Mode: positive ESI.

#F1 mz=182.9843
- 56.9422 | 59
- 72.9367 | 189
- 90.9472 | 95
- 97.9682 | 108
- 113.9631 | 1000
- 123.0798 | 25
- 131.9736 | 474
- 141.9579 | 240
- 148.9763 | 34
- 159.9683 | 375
Likely inorganic or metal-containing ion. Retention 1.0 min.

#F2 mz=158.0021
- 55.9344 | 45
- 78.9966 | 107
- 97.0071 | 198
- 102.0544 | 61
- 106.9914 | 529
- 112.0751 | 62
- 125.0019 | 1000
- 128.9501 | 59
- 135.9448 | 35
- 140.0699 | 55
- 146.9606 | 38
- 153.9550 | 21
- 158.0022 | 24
Unknown. Retention 1.0 min.

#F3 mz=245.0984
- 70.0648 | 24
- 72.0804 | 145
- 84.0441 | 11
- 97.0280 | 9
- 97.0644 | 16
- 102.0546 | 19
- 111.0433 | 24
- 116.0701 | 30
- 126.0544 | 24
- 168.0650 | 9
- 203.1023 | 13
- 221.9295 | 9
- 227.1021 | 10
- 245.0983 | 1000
Fragments with one fitting formula: 168.0650 C8H10NO3+, 126.0544 C6H8NO2+, 116.0701 C5H10NO2+. Retention 1.1 min.

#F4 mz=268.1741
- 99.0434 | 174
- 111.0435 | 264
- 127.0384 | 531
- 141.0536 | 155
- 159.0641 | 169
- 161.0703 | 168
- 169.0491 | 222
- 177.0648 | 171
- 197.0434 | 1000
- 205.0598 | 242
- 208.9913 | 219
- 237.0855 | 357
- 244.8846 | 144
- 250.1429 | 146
Unknown. Retention 1.1 min.

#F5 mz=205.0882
- 55.0179 | 95 C3H3O+
- 74.0596 | 35
- 75.0437 | 499 C3H7O2+
- 83.0487 | 407 C5H7O+
- 87.0436 | 192 C4H7O2+
- 111.0435 | 927 C6H7O2+ (C3H10OS lost)
- 113.0591 | 314 C6H9O2+ (C3H8OS lost)
- 114.0544 | 30
- 115.0384 | 1000 C5H7O3+ (C4H10S lost)
- 115.0748 | 162 C6H11O2+ (C3H6OS lost)
- 125.0591 | 44 C7H9O2+ (C2H8OS lost)
- 143.0696 | 571 C7H11O3+ (C2H6S lost)
- 156.0648 | 41
- 205.0877 | 846 C9H17O3S+ (precursor)
Best ion formula, uncertain: C9H17O3S+. Retention 1.1 min.
Possible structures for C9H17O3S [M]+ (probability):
COC(=O)CCC(=O)CC[S+](C)C (in silico): 0.14
none of these: 0.86

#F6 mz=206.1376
- 59.0491 | 84 C3H7O+
- 74.0596 | 66 C3H8NO+
- 75.0437 | 140 C3H7O2+
- 84.0803 | 74 C5H10N+
- 87.0436 | 54 C4H7O2+
- 88.0751 | 53 C4H10NO+
- 98.0595 | 411 C5H8NO+
- 101.0592 | 80 C5H9O2+
- 116.0699 | 184 C5H10NO2+ (C4H10O2 lost)
- 142.0855 | 274 C7H12NO2+ (C2H8O2 lost)
- 147.0643 | 87 C6H11O4+ (C3H9N lost)
- 156.0647 | 59
- 174.1115 | 252 C8H16NO3+ (CH4O lost)
- 206.1377 | 1000 C9H20NO4+ (precursor)
Ion C9H20NO4+, likely [M+H]+ of C9H19NO4; structure open. Retention 1.1 min.

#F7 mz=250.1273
- 84.0439 | 118 C4H6NO+
- 96.0437 | 53 C5H6NO+
- 98.0595 | 90 C5H8NO+
- 111.0434 | 49 C6H7O2+
- 114.0544 | 45 C5H8NO2+
- 126.0543 | 401 C6H8NO2+
- 138.0542 | 1000 C7H8NO2+
- 144.0647 | 235 C6H10NO3+
- 168.0646 | 298 C8H10NO3+ (C2H10O3 lost)
- 182.0802 | 82 C9H12NO3+ (CH8O3 lost)
- 186.0751 | 284 C8H12NO4+ (C2H8O2 lost)
- 200.0906 | 101 C9H14NO4+ (CH6O2 lost)
- 218.1010 | 258 C9H16NO5+ (CH4O lost)
- 226.9218 | 79
Tentatively COC1OC(CO)C(OC)C(O)C1NC(C)=O or a related isomer (C10H19NO6, [M+H]+). Retention 1.1 min.

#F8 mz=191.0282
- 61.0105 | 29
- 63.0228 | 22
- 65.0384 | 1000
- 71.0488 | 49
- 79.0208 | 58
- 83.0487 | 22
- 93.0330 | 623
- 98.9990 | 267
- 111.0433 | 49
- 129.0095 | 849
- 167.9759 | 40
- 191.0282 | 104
Candidate ion formulas, none certain: C7H12O2PS+ (86% of fragment height). Fragments with one fitting formula: 65.0384 C5H5+. Retention 1.1 min.

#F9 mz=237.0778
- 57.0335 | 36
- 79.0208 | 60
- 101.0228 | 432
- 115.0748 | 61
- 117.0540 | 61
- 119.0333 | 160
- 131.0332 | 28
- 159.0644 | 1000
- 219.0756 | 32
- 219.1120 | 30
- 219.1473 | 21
Candidate ion formulas, none certain: C9H17O5S+ (84% of fragment height). If right, neutral C9H16O5S, [M+H]+. If C9H17O5S+: fragment formulas: 159.0644 C7H11O4+, 119.0333 C4H7O4+, 117.0540 C5H9O3+, 115.0748 C6H11O2+, 101.0228 C4H5O3+, 79.0208 C2H7OS+. Retention 1.2 min.

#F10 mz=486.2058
- 149.0700 | 54 C8H9N2O+
- 163.0857 | 127 C9H11N2O+
- 208.0829 | 113 C10H12N2O3+•
- 221.0912 | 46 C11H13N2O3+
- 223.1065 | 1000 C11H15N2O3+
- 227.1010 | 69 C10H15N2O4+
- 241.1170 | 132 C11H17N2O4+
- 246.0964 | 32
- 259.1277 | 150 C11H19N2O5+
- 386.1899 | 53 C17H28N3O7+
- 450.1849 | 62 C21H28N3O8+ (2 H2O lost)
- 453.1718 | 56
- 468.1955 | 465 C21H30N3O9+ (H2O lost)
- 486.2059 | 552 C21H32N3O10+ (precursor)
Best ion formula, uncertain: C21H32N3O10+. Retention 1.2 min.

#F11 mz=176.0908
- 56.0495 | 78 C3H6N+
- 84.0439 | 1000 C4H6NO+ (C3H8O3 lost)
- 100.0751 | 36
- 106.9914 | 103
- 116.0700 | 968 C5H10NO2+ (C2H4O2 lost)
- 117.0538 | 53 C5H9O3+ (C2H5NO lost)
- 125.0019 | 122
- 128.9500 | 43
- 144.0648 | 550 C6H10NO3+ (CH4O lost)
- 144.1012 | 41
- 158.0019 | 58
- 158.0804 | 109 C7H12NO3+ (H2O lost)
- 159.0644 | 124 C7H11O4+ (NH3 lost)
- 176.0908 | 114 C7H14NO4+ (precursor)
[M+H]+ of C7H13NO4; best candidate, uncertain: dimethyl 2-aminopentanedioate, COC(=O)CCC(N)C(=O)OC. Class: Carboxylic acids and derivatives. Retention 1.2 min.
Possible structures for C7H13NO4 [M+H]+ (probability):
dimethyl 2-aminopentanedioate, COC(=O)CCC(N)C(=O)OC: 0.69
none of these: 0.31

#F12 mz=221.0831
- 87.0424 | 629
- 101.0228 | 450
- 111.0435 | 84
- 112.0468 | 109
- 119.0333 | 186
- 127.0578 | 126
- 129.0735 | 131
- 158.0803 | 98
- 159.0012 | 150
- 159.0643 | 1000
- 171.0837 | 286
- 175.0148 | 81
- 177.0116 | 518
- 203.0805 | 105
Fragments with one fitting formula: 159.0643 C7H11O4+, 158.0803 C7H12NO3+, 119.0333 C4H7O4+, 101.0228 C4H5O3+. Retention 1.2 min.

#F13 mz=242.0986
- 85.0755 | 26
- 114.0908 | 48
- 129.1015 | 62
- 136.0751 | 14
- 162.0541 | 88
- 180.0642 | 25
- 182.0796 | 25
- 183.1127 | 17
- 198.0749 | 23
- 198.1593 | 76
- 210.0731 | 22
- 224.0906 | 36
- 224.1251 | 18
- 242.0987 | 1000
Composition C9H17NNaO5+; not identified further. Another ion of the same compound would help confirm this. Retention 1.2 min.

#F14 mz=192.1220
- 60.0443 | 537 C2H6NO+
- 65.0384 | 620 C5H5+
- 66.0417 | 207
- 74.0596 | 308 C3H8NO+
- 84.0440 | 278 C4H6NO+
- 93.0330 | 408 C6H5O+ (C2H13NO3 lost)
- 99.0435 | 1000 C5H7O2+ (C3H11NO2 lost)
- 104.0701 | 481 C4H10NO2+ (C4H8O2 lost)
- 118.0856 | 291 C5H12NO2+ (C3H6O2 lost)
- 130.0128 | 212
- 131.0066 | 393
- 143.0696 | 218 C7H11O3+ (CH7NO lost)
- 160.0961 | 539 C7H14NO3+ (CH4O lost)
- 192.1213 | 435 C8H18NO4+ (precursor)
Ion C8H18NO4+, likely [M+H]+ of C8H17NO4; structure open. Retention 1.2 min.

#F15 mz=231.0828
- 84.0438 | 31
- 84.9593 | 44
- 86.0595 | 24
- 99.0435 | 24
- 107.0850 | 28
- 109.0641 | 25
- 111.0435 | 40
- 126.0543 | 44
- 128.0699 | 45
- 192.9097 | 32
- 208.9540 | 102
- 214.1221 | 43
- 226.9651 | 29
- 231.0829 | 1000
Fragments with one fitting formula: 128.0699 C6H10NO2+, 126.0543 C6H8NO2+, 107.0850 C8H11+, 86.0595 C4H8NO+, 84.0438 C4H6NO+. Commonly read as 84.0438 (glutamate or glutamine fragment), though other structures fit. Retention 1.3 min.

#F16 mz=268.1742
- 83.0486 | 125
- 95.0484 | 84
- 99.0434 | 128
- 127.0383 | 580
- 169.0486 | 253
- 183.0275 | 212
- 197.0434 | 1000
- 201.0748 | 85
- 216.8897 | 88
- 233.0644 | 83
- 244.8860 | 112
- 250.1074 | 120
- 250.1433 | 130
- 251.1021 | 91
Fragments with one fitting formula: 95.0484 C6H7O+, 83.0486 C5H7O+. Retention 1.3 min.

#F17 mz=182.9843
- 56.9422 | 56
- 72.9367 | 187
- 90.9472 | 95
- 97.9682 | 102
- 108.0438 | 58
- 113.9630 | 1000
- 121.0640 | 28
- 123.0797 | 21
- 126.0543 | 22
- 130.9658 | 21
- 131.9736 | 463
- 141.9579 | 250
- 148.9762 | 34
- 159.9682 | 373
Likely inorganic or metal-containing ion. Retention 1.3 min.

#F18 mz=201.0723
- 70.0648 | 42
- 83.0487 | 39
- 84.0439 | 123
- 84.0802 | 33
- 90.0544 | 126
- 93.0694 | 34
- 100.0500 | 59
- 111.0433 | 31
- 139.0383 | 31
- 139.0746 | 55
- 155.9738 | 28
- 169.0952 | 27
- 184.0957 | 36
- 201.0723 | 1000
Fragments with one fitting formula: 100.0500 C3H6N3O+, 84.0439 C4H6NO+. Commonly read as 84.0439 (glutamate or glutamine fragment), though other structures fit. Retention 1.3 min.

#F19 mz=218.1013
- 60.0807 | 22
- 84.0439 | 38
- 96.0438 | 36
- 98.0595 | 57 C5H8NO+
- 99.0435 | 1000 C5H7O2+
- 102.0908 | 42 C5H12NO+
- 111.0434 | 22
- 116.0700 | 48 C5H10NO2+
- 126.0543 | 110 C6H8NO2+ (C3H8O3 lost)
- 138.0543 | 331 C7H8NO2+ (C2H8O3 lost)
- 140.0699 | 23
- 158.0804 | 35
- 159.0643 | 123 C7H11O4+ (C2H5NO lost)
- 168.0646 | 83 C8H10NO3+ (CH6O2 lost)
Composition C9H16NO5+; not identified further. This scan alone may not settle the call. Retention 1.3 min.

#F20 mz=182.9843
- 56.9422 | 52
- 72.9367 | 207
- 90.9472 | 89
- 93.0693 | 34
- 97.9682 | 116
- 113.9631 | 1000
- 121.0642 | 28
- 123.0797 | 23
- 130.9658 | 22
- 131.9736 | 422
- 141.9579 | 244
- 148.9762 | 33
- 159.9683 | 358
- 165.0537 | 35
Likely inorganic or metal-containing ion. Retention 1.4 min.

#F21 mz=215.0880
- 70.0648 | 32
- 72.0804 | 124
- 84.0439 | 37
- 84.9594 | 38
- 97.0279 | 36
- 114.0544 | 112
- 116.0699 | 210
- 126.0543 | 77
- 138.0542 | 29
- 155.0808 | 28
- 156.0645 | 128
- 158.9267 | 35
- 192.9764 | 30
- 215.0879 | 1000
Fragments with one fitting formula: 156.0645 C7H10NO3+, 155.0808 C7H11N2O2+, 138.0542 C7H8NO2+, 84.0439 C4H6NO+. Commonly read as 84.0439 (glutamate or glutamine fragment), though other structures fit. Retention 1.4 min.

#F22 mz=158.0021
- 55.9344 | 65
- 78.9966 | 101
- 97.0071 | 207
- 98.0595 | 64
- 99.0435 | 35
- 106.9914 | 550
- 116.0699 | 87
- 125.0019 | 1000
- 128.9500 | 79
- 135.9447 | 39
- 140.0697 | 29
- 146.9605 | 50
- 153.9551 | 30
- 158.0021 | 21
No annotation. Retention 1.4 min.

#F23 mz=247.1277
- 55.0541 | 21
- 72.0804 | 972 C4H10N+
- 84.0439 | 406 C4H6NO+
- 102.0548 | 24
- 118.0856 | 1000 C5H12NO2+
- 130.0492 | 214 C5H8NO3+
- 142.0857 | 59 C7H12NO2+
- 156.1012 | 39
- 170.0802 | 284 C8H12NO3+ (C2H7NO2 lost)
- 184.0959 | 283 C9H14NO3+ (CH5NO2 lost)
- 215.1048 | 23
- 224.9299 | 42
- 230.1049 | 202
- 247.1281 | 99 C10H19N2O5+ (precursor)
[M+H]+ of C10H18N2O5; best candidate, uncertain: gamma-glutamylvaline, CC(C)C(NC(=O)CCC(N)C(=O)O)C(=O)O. Retention 1.5 min.
Possible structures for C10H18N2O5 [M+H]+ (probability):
gamma-glutamylvaline, CC(C)C(NC(=O)CCC(N)C(=O)O)C(=O)O: 0.70
2-amino-5-[[(1S)-1-carboxybutyl]amino]-5-oxopentanoic acid, CCCC(NC(=O)CCC(N)C(=O)O)C(=O)O: 0.04
none of these: 0.26

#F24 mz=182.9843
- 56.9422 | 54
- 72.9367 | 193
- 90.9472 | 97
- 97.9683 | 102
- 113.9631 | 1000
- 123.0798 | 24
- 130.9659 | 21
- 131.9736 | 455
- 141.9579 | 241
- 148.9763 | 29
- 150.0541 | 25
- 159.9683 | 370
Likely inorganic or metal-containing ion. Retention 1.5 min.

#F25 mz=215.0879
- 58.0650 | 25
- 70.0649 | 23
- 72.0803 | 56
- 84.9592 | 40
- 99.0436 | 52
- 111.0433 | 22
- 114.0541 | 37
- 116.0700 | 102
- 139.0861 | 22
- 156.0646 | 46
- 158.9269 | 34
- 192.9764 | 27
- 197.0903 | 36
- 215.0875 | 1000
Fragments with one fitting formula: 156.0646 C7H10NO3+, 139.0861 C7H11N2O+, 72.0803 C4H10N+. Retention 1.5 min.

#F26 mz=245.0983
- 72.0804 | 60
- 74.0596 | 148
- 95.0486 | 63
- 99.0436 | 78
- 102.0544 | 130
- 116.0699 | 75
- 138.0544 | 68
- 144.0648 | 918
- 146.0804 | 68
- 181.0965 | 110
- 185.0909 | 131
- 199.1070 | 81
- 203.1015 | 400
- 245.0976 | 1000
Best ion formula, uncertain: C9H18NaO6+. Another ion of the same compound would help confirm this. Much of the strong signal is not assigned to this ion. Retention 1.5 min.

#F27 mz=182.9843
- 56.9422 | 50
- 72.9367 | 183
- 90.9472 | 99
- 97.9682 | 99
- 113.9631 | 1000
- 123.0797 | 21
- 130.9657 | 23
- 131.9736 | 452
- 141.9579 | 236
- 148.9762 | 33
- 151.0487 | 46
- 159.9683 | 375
Likely inorganic or metal-containing ion. Retention 1.6 min.

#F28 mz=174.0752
- 58.0287 | 44 C2H4NO+
- 72.0440 | 62 C3H6NO+
- 82.0283 | 20
- 86.0595 | 20
- 88.0751 | 23
- 96.0438 | 74 C5H6NO+ (C2H6O3 lost)
- 100.0387 | 417 C4H6NO2+ (C3H6O2 lost)
- 114.0544 | 92 C5H8NO2+ (C2H4O2 lost)
- 128.0698 | 32
- 132.0648 | 1000 C5H10NO3+ (C2H2O lost)
- 142.0492 | 337 C6H8NO3+ (CH4O lost)
- 156.0645 | 49 C7H10NO3+ (H2O lost)
- 174.0756 | 96 C7H12NO4+ (precursor)
Ion C7H12NO4+, likely [M+H]+ of C7H11NO4; structure open. Retention 1.6 min.

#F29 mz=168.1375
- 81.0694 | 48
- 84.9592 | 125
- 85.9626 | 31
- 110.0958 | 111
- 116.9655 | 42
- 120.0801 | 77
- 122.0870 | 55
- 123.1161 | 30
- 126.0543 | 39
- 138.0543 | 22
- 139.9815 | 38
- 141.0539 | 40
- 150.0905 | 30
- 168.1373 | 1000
Composition C10H18NO+; not identified further. Retention 1.6 min.

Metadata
Source given for the study: environmental samples
Study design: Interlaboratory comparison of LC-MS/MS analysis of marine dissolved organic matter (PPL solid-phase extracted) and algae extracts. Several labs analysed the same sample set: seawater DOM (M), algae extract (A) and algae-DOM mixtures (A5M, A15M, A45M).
Material: algae extract 15% in marine DOM
Method: laboratory 30
Extract: PPL solid-phase extraction
Dataset: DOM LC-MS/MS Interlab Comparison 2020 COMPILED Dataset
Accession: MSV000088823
